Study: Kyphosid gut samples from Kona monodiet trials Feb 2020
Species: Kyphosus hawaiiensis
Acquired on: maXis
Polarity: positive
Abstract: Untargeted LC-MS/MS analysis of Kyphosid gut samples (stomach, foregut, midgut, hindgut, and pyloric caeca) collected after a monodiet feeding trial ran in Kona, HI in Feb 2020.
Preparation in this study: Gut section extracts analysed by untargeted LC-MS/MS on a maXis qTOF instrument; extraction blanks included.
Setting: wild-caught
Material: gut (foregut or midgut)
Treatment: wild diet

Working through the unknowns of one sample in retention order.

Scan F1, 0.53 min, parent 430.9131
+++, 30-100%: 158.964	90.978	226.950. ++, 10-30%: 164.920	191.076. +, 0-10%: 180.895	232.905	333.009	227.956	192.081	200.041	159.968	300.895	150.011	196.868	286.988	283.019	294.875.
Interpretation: Reads as salt cluster ion (C6H6O12Na7+). Confidence 0.84.

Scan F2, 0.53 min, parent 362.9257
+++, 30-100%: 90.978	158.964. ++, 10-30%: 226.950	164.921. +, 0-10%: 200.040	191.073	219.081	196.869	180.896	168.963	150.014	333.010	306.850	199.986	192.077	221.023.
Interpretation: Reads as salt cluster ion (C5H5O10Na6+). Confidence 0.94.

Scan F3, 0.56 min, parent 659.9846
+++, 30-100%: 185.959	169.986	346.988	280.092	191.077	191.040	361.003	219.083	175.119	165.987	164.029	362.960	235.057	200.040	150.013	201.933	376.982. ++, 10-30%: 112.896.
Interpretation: Reads as inorganic or metal-containing ion. This scan alone may not settle the call. Confidence 0.78.

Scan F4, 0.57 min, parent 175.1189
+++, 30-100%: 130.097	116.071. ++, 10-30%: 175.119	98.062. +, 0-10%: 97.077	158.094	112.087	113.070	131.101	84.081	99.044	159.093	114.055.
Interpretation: Likely Arginine, NC(N)=NCCCC(N)C(=O)O (C6H14N4O2, [M+H]+). Likely class: Carboxylic acids and derivatives. Confidence 0.89.
Chance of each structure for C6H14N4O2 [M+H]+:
Arginine, NC(N)=NCCCC(N)C(=O)O 89%
other 11%
Assigned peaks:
84.081: C5H10N+ (CH5N3O2 lost)
97.077: C5H9N2+ (CH6N2O2 lost)
112.087: C5H10N3+ (CH5NO2 lost)
116.071: C5H10NO2+ (piece *CCCC(N)C(=O)O)
130.097: C5H12N3O+ (CH3NO lost)
158.094: C6H12N3O2+ (NH3 lost)
175.119: C6H15N4O2+ precursor

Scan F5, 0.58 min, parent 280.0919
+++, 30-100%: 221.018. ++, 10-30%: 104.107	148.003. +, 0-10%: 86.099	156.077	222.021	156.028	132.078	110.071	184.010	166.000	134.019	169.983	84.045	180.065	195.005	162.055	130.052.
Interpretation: Tentative composition C8H20NNaO6P+. This scan alone may not settle the call.

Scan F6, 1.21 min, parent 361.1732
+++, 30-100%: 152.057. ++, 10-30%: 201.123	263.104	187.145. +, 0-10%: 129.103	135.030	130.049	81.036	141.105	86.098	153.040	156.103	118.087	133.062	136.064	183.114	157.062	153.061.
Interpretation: Ion C14H25N4O7+, likely [M+H]+ of C14H24N4O7; structure open. This scan alone may not settle the call. Confidence 0.79.
Assigned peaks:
118.087: C5H12NO2+
129.103: C6H13N2O+
130.049: C5H8NO3+
133.062: C4H9N2O3+
152.057: C4H10NO5+
156.103: C8H14NO2+
183.114: C9H15N2O2+
187.145: C9H19N2O2+
201.123: C9H17N2O3+
263.104: C13H15N2O4+ (CH10N2O3 lost)

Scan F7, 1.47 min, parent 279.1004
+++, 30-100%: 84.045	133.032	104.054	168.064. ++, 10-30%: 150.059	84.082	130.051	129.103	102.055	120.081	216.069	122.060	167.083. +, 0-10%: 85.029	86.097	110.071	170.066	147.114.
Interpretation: Likely gamma-Glutamylmethionine, CSCCC(NC(=O)CCC(N)C(=O)O)C(=O)O (C10H18N2O5S, [M+H]+). Likely class: Carboxylic acids and derivatives. Confidence 0.76.
Chance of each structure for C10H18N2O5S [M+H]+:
gamma-Glutamylmethionine, CSCCC(NC(=O)CCC(N)C(=O)O)C(=O)O 76%
other 24%
Assigned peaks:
84.045: C4H6NO+
84.082: C5H10N+
85.029: C4H5O2+
86.097: C5H12N+
102.055: C4H8NO2+ (piece *CCC(N)C(=O)O)
104.054: C4H10NS+
120.081: C8H10N+
122.060: C7H8NO+
129.103: C6H13N2O+
130.051: C5H8NO3+ (piece *C(=O)CCC(N)C(=O)O)
133.032: C5H9O2S+ (piece *C(CCSC)C(=O)O)
147.114: C6H15N2O2+
150.059: C5H12NO2S+ (piece *NC(CCSC)C(=O)O)
216.069: C9H14NO3S+ (CH5NO2 lost)

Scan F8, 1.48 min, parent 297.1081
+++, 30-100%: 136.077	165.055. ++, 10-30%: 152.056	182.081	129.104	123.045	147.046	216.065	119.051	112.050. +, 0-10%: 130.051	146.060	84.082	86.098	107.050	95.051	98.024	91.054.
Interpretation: [M+H]+ of C13H16N2O6; a weak lead is Aspartyltyrosine, NC(CC(=O)O)C(=O)NC(Cc1ccc(O)cc1)C(=O)O or something close to it. Likely class: Carboxylic acids and derivatives. Confidence 0.66.
Chance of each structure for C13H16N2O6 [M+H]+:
Aspartyltyrosine, NC(CC(=O)O)C(=O)NC(Cc1ccc(O)cc1)C(=O)O 66%
NC(CC(=O)NC(Cc1ccc(O)cc1)C(=O)O)C(=O)O 3%
other 31%
Assigned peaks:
84.082: C5H10N+
91.054: C7H7+
98.024: C4H4NO2+
107.050: C7H7O+
123.045: C7H7O2+
130.051: C5H8NO3+
136.077: C8H10NO+
146.060: C9H8NO+
152.056: C4H10NO5+
165.055: C9H9O3+
182.081: C9H12NO3+

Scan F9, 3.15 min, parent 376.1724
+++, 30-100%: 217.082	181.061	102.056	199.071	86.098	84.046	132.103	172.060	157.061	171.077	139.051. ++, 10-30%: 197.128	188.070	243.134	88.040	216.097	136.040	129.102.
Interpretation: Ion C15H26N3O8+, likely [M+H]+ of C15H25N3O8; structure open. This scan alone may not settle the call. Confidence 0.89.
Chance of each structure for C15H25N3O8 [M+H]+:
Asp-Glu-Leu, CC(C)CC(NC(=O)C(CCC(=O)O)NC(=O)C(N)CC(=O)O)C(=O)O 8%
Asp-Glu-Ile, CCC(C)C(NC(=O)C(CCC(=O)O)NC(=O)C(N)CC(=O)O)C(=O)O 5%
Glu-Asp-Ile, CCC(C)C(NC(=O)C(CC(=O)O)NC(=O)C(N)CCC(=O)O)C(=O)O 3%
other 84%
Assigned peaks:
86.098: C5H12N+
88.040: C3H6NO2+
102.056: C4H8NO2+
129.102: C6H13N2O+
132.103: C6H14NO2+
136.040: C7H6NO2+
139.051: C6H7N2O2+
157.061: C6H9N2O3+
171.077: C7H11N2O3+
181.061: C8H9N2O3+
188.070: C11H10NO2+
197.128: C10H17N2O2+
199.071: C8H11N2O4+

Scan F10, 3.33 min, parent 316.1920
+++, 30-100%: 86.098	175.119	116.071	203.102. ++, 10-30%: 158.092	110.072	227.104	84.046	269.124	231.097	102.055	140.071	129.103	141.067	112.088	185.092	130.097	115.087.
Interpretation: Fragments with one fitting formula: 140.071 C7H10NO2+, 129.103 C6H13N2O+, 116.071 C5H10NO2+, 115.087 C5H11N2O+, 110.072 C5H8N3+, 102.055 C4H8NO2+. Commonly read as 110.072 (histidine immonium), though other structures fit.

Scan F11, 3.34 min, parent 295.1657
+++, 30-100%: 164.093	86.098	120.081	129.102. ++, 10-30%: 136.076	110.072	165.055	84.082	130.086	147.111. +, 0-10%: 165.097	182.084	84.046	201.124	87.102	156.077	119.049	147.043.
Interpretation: Ion C15H23N2O4+, likely [M+H]+ of C15H22N2O4; structure open. Confidence 0.73.
Assigned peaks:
86.098: C5H12N+
119.049: C8H7O+
120.081: C8H10N+
129.102: C6H13N2O+
130.086: C6H12NO2+
136.076: C8H10NO+
164.093: C6H14NO4+
165.055: C9H9O3+
201.124: C9H17N2O3+ (C6H6O lost)

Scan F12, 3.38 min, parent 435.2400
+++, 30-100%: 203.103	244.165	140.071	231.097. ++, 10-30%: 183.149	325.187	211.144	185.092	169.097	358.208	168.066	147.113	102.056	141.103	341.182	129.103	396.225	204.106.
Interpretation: Reads as magnesium adduct ion (MgC15H38N3O8Na+). Confidence 0.59.

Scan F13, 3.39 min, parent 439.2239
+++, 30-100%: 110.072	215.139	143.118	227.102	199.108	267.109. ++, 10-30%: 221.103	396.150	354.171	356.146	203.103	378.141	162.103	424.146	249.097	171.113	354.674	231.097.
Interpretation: Fragments with one fitting formula: 162.103 C9H12N3+, 143.118 C7H15N2O+, 110.072 C5H8N3+. Commonly read as 110.072 (histidine immonium), though other structures fit.

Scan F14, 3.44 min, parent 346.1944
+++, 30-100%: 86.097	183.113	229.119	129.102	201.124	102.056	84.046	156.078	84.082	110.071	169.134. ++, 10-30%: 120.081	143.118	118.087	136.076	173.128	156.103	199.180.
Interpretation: Fragments with one fitting formula: 169.134 C9H17N2O+, 136.076 C8H10NO+, 129.102 C6H13N2O+, 120.081 C8H10N+, 110.071 C5H8N3+. Commonly read as 136.076 (tyrosine immonium), 120.081 (phenylalanine immonium), 110.071 (histidine immonium), though other structures fit.

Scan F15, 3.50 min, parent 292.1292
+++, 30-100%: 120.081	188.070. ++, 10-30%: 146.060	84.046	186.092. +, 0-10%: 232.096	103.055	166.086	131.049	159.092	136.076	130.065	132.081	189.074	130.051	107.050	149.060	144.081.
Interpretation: Tentative composition C14H18N3O4+. This scan alone may not settle the call. Confidence 0.73.
Assigned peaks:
84.046: C4H6NO+
103.055: C8H7+
120.081: C8H10N+
131.049: C9H7O+
146.060: C9H8NO+
159.092: C10H11N2+
166.086: C9H12NO2+
186.092: C12H12NO+
188.070: C11H10NO2+

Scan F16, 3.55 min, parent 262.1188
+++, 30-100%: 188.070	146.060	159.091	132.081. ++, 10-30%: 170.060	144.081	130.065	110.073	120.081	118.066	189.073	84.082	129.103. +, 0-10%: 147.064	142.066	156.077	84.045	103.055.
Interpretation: Composition C13H16N3O3+; not identified further. Likely class: Carboxylic acids and derivatives. Confidence 1.00.
Assigned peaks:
84.045: C4H6NO+
103.055: C8H7+
118.066: C8H8N+
120.081: C8H10N+
130.065: C9H8N+
132.081: C9H10N+
142.066: C10H8N+
144.081: C10H10N+
146.060: C9H8NO+
156.077: C6H10N3O2+
170.060: C11H8NO+ (C2H8N2O2 lost)

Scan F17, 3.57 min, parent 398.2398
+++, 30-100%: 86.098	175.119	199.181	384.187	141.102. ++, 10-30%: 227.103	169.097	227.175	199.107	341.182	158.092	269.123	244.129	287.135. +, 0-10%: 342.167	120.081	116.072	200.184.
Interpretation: Fragments with one fitting formula: 169.097 C8H13N2O2+, 141.102 C7H13N2O+, 120.081 C8H10N+.

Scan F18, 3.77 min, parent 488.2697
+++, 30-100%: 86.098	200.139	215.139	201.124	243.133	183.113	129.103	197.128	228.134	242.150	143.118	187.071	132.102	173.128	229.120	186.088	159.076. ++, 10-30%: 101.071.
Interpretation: Fragments with one fitting formula: 159.076 C6H11N2O3+, 143.118 C7H15N2O+, 132.102 C6H14NO2+, 129.103 C6H13N2O+, 101.071 C4H9N2O+.

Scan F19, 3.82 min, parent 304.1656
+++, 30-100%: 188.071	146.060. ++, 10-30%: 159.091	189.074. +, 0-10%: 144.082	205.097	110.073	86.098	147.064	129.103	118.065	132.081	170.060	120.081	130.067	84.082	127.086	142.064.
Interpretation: [M+H]+ of C16H21N3O3; a weak lead is Val-trp, CC(C)C(N)C(=O)NC(Cc1c[nH]c2ccccc12)C(=O)O or something close to it. Likely class: Carboxylic acids and derivatives. Confidence 0.63.
Chance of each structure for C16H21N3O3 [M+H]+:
Val-trp, CC(C)C(N)C(=O)NC(Cc1c[nH]c2ccccc12)C(=O)O 63%
2-(2-aminopentanoylamino)-3-(1H-indol-3-yl)propanoic acid, CCCC(N)C(=O)NC(Cc1c[nH]c2ccccc12)C(=O)O 7%
tryptophylvaline, CC(C)C(NC(=O)C(N)Cc1c[nH]c2ccccc12)C(=O)O 4%
other 26%
Assigned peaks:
86.098: C5H12N+
118.065: C8H8N+
129.103: C6H13N2O+
144.082: C10H10N+
146.060: C9H8NO+
159.091: C10H11N2+
188.071: C11H10NO2+
205.097: C11H13N2O2+ (C5H9NO lost)

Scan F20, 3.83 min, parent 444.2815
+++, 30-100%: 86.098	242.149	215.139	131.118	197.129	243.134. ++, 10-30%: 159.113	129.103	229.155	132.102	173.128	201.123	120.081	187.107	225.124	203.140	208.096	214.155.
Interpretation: Tentative composition C20H38N5O6+. Another ion of the same compound would help confirm this. Confidence 0.60.
Assigned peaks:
86.098: C5H12N+
120.081: C8H10N+
129.103: C6H13N2O+
131.118: C6H15N2O+
132.102: C6H14NO2+
159.113: C7H15N2O2+
173.128: C8H17N2O2+
197.129: C10H17N2O2+
203.140: C9H19N2O3+
225.124: C11H17N2O3+
229.155: C11H21N2O3+
243.134: C11H19N2O4+

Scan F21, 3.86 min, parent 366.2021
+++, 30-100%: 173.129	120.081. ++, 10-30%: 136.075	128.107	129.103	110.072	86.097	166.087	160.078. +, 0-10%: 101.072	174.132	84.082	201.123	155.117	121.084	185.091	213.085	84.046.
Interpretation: Ion C18H28N3O5+, likely [M+H]+ of C18H27N3O5; structure open. Likely class: Polypeptides. This scan alone may not settle the call. Confidence 0.92.
Chance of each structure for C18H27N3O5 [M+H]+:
Leu-Ser-Phe, CC(C)CC(N)C(=O)NC(CO)C(=O)NC(Cc1ccccc1)C(=O)O 19%
Ile-Ser-Phe, CCC(C)C(N)C(=O)NC(CO)C(=O)NC(Cc1ccccc1)C(=O)O 8%
other 73%
Assigned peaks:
84.082: C5H10N+
86.097: C5H12N+
101.072: C4H9N2O+
110.072: C5H8N3+
120.081: C8H10N+
128.107: C7H14NO+
129.103: C6H13N2O+
136.075: C8H10NO+
166.087: C9H12NO2+
173.129: C8H17N2O2+

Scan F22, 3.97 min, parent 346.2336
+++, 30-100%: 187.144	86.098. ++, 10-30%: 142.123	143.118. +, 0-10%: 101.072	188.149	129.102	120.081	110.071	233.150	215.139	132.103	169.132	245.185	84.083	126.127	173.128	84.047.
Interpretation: [M+H]+ of C16H31N3O5; a weak lead is Thr-Leu-Ile, CCC(C)C(NC(=O)C(CC(C)C)NC(=O)C(N)C(C)O)C(=O)O or something close to it. Likely class: Polypeptides. Confidence 0.51.
Chance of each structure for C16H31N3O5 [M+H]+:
Thr-Ile-Leu, CCC(C)C(NC(=O)C(N)C(C)O)C(=O)NC(CC(C)C)C(=O)O 10%
Thr-Ile-Ile, CCC(C)C(NC(=O)C(NC(=O)C(N)C(C)O)C(C)CC)C(=O)O 8%
Thr-Leu-Ile, CCC(C)C(NC(=O)C(CC(C)C)NC(=O)C(N)C(C)O)C(=O)O 5%
Thr-Leu-Leu, CC(C)CC(NC(=O)C(CC(C)C)NC(=O)C(N)C(C)O)C(=O)O 4%
other 73%
Assigned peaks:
101.072: C4H9N2O+
110.071: C5H8N3+
120.081: C8H10N+
129.102: C6H13N2O+
132.103: C6H14NO2+
142.123: C8H16NO+
143.118: C7H15N2O+
187.144: C9H19N2O2+
215.139: C10H19N2O3+
233.150: C10H21N2O4+

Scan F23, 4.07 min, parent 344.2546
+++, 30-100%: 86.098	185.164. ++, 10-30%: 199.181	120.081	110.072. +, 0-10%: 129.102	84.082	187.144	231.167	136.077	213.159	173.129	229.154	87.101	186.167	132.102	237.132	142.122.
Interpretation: [M+H]+ of C17H33N3O4; a weak lead is Leu-Ile-Val, CCC(C)C(NC(=O)C(N)CC(C)C)C(=O)NC(C(=O)O)C(C)C or something close to it. This scan alone may not settle the call. Confidence 0.51.
Assigned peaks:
86.098: C5H12N+
110.072: C5H8N3+
120.081: C8H10N+
129.102: C6H13N2O+
136.077: C8H10NO+
173.129: C8H17N2O2+
187.144: C9H19N2O2+
199.181: C11H23N2O+

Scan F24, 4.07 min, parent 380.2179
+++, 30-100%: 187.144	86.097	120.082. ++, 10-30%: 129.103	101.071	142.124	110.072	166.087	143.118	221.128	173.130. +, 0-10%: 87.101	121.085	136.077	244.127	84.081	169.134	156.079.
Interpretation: [M+H]+ of C19H29N3O5; a weak lead is Thr-Leu-Phe, CC(C)CC(NC(=O)C(N)C(C)O)C(=O)NC(Cc1ccccc1)C(=O)O or something close to it. Likely class: Polypeptides. Confidence 0.52.
Chance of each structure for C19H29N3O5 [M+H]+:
Thr-Leu-Phe, CC(C)CC(NC(=O)C(N)C(C)O)C(=O)NC(Cc1ccccc1)C(=O)O 9%
Thr-Phe-Leu, CC(C)CC(NC(=O)C(Cc1ccccc1)NC(=O)C(N)C(C)O)C(=O)O 6%
Thr-Phe-Ile, CCC(C)C(NC(=O)C(Cc1ccccc1)NC(=O)C(N)C(C)O)C(=O)O 4%
Thr-Ile-Phe, CCC(C)C(NC(=O)C(N)C(C)O)C(=O)NC(Cc1ccccc1)C(=O)O 4%
other 77%
Assigned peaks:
84.081: C5H10N+
86.097: C5H12N+
101.071: C4H9N2O+
110.072: C5H8N3+
120.082: C8H10N+
129.103: C6H13N2O+
136.077: C8H10NO+
142.124: C8H16NO+
143.118: C7H15N2O+
166.087: C9H12NO2+
169.134: C9H17N2O+
187.144: C9H19N2O2+

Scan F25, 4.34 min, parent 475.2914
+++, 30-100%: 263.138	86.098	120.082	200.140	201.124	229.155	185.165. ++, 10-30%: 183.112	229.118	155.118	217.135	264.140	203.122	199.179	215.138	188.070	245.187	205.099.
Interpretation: Tentative composition C25H39N4O5+. Confidence 0.68.
Assigned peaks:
86.098: C5H12N+
120.082: C8H10N+
155.118: C8H15N2O+
185.165: C10H21N2O+
188.070: C9H8N4O+•
200.140: C9H18N3O2+
201.124: C9H17N2O3+
205.099: C11H13N2O2+
217.135: C13H17N2O+
229.118: C10H17N2O4+
229.155: C11H21N2O3+
245.187: C12H25N2O3+
